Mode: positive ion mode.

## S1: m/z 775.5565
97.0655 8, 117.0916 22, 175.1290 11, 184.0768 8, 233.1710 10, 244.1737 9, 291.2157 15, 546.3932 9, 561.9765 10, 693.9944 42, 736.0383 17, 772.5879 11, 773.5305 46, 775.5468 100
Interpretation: By mass alone: 117.0916 C6H13O2+, 97.0655 C6H9O+. RT = 8.7 min

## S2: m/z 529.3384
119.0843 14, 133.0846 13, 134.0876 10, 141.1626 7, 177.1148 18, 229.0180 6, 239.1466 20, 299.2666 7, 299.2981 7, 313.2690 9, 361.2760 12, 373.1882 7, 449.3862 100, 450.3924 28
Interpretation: Ion C25H53O9S+, likely [M+H]+ of C25H52O9S; structure open. Class: Organic sulfuric acids and derivatives. A better scan would help confirm this. RT = 7.5 min.
Peaks: m/z 119.0843 C9H11+ | m/z 133.0846 C6H13O3+ | m/z 141.1626 C10H21+ | m/z 373.1882 C15H33O8S+ | m/z 449.3862 C25H53O6+ loss of SO3
Ranked candidates for C25H52O9S [M+H]+: CCCCCCCCCCCCCCCOCCOCCOCCOCCOCCOS(=O)(=O)O 0.38 | not listed 0.62

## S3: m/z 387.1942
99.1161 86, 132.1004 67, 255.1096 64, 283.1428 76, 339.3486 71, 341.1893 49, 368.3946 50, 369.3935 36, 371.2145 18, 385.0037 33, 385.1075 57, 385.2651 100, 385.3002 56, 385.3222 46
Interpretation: Precursor loses CH2O2 to 341.1893. By mass alone: 99.1161 C7H15+. RT = 9.0 min

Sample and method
Organism or sample type: Homo sapiens
Mass spectrometer: maXis
Preparation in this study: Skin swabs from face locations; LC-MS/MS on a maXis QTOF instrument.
Sample metadata: treatment: Colgate facial cleanser; time: day 1, 0 hours after first use; material: facial skin swab
Study: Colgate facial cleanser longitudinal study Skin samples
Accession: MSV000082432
